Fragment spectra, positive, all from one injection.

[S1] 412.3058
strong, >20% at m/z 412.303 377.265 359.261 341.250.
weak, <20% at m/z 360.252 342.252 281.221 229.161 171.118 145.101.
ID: Composition C23H42NO5+; not identified further. Observed at 305 s.

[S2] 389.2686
strong, >20% at m/z 389.269 [C24H37O4+ (precursor)] 373.274 371.258 [C24H35O3+] 355.260 353.247 [C24H33O2+] 335.237 [C24H31O+].
weak, <20% at m/z 372.266 [C24H36O3+•] 356.266 317.221 107.085 [C8H11+].
ID: Best ion formula, uncertain: C24H37O4+. A better scan would help confirm this. (p = 0.85). Observed at 307 s.
Possible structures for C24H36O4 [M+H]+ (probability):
- 3,12-Diketocholanic acid, CC(CCC(=O)O)C1CCC2C3CCC4CC(=O)CCC4(C)C3CC(=O)C12C (0.17)
- other (0.83)

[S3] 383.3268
strong, >20% at m/z 383.331 366.319 365.317 [C22H41N2O2+] 348.291.
weak, <20% at m/z 369.241 358.679 309.205 262.222 154.118 89.109.
ID: Best ion formula, uncertain: C22H43N2O3+. (p = 0.85). Observed at 308 s.

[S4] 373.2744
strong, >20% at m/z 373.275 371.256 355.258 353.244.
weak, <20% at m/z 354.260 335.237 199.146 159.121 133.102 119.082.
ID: Best ion formula, uncertain: C24H37O3+. Another ion of the same compound would help confirm this. Observed at 308 s.

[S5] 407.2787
strong, >20% at m/z 407.279 [C24H39O5+ (precursor)] 389.269 [C24H37O4+] 371.258 [C24H35O3+] 353.247 [C24H33O2+].
weak, <20% at m/z 390.275 372.261 361.276 335.238 245.155 199.147 [C15H19+].
ID: [M+H]+ of C24H38O5; probably 3-alpha-7-beta-12-keto, CC(CCC(=O)O)C1CCC2C3C(O)CC4CC(O)CCC4(C)C3CC(=O)C12C or a near isomer. Likely class: Steroids and steroid derivatives. (p = 0.76). Observed at 309 s.
Possible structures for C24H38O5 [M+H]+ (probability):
- 3-alpha-7-beta-12-keto, CC(CCC(=O)O)C1CCC2C3C(O)CC4CC(O)CCC4(C)C3CC(=O)C12C (0.24)
- CC(CCC(=O)O)C1CCC2C3C(=O)CC4CC(O)CCC4(C)C3C(O)CC12C (0.09)
- 3alpha,12beta-Dihydroxy-11-oxo-5beta-cholan-24-oic Acid, CC(CCC(=O)O)C1CCC2C3CCC4CC(O)CCC4(C)C3C(=O)C(O)C12C (0.08)
- CC(CCC(=O)O)C1CC(=O)C2C3CCC4CC(O)CCC4(C)C3CC(O)C12C (0.03)
- other (0.56)

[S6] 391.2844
strong, >20% at m/z 391.281 [C24H39O4+ (precursor)] 373.273 [C24H37O3+] 371.259 355.262 [C24H35O2+] 159.117 [C12H15+] 133.101 [C10H13+].
weak, <20% at m/z 389.269 356.264 353.250 337.249.
ID: [M+H-H2O]+ of C24H40O5; a weak lead is cholic acid, CC(CCC(=O)O)C1CCC2C3C(O)CC4CC(O)CCC4(C)C3CC(O)C12C or something close to it. Likely class: Steroids and steroid derivatives. (p = 0.57). Observed at 309 s.
Possible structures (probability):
- 3beta-Hydroxy-11-oxo-5beta-cholan-24-oic Acid, CC(CCC(=O)O)C1CCC2C3CCC4CC(O)CCC4(C)C3C(=O)CC12C as [M+H]+ (0.06)
- cholic acid, CC(CCC(=O)O)C1CCC2C3C(O)CC4CC(O)CCC4(C)C3CC(O)C12C as [M+H-H2O]+ (0.04)
- 3a,7k-chenodeoxy-cholic-acid, CC(CCC(=O)O)C1CCC2C3C(=O)CC4CC(O)CCC4(C)C3CCC12C as [M+H]+ (0.04)
- other (0.86)

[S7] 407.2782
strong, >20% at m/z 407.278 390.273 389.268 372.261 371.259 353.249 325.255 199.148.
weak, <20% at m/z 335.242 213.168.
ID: Best ion formula, uncertain: C24H39O5+. Another ion of the same compound would help confirm this. Observed at 310 s.

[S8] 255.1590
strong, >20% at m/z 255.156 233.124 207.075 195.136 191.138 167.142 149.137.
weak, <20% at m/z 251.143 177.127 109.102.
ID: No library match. Formula: undetermined. Precursor loses C6H10O4 to 109.102. Observed at 314 s.

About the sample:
Species: Mus musculus
Acquired on: Bruker impact HD (Q-TOF)
Time: embryonic day 15.5
Data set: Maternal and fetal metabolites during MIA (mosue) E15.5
